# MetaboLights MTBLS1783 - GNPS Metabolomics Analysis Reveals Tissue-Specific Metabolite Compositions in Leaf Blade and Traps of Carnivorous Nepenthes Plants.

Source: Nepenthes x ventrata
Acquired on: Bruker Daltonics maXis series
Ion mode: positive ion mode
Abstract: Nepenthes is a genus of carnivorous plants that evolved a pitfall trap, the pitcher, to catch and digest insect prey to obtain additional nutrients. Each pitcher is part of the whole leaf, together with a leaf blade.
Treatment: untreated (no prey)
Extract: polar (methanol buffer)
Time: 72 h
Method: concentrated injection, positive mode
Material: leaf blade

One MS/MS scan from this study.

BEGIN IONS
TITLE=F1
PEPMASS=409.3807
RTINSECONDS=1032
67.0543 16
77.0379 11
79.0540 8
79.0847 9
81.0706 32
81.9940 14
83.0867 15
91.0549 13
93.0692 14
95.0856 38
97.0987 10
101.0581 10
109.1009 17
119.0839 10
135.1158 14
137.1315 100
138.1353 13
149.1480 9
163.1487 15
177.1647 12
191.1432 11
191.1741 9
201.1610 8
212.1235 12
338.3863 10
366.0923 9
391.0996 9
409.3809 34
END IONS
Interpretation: Ion formula probably C30H49+. This scan alone may not settle the call.
Peaks:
  67.0543 C5H7+
  77.0379 C6H5+
  79.0540 C6H7+
  81.0706 C6H9+
  91.0549 C7H7+
  93.0692 C7H9+
  95.0856 C7H11+
  109.1009 C8H13+
  135.1158 C10H15+
  137.1315 C10H17+
  163.1487 C12H19+
  409.3809 C30H49+ precursor
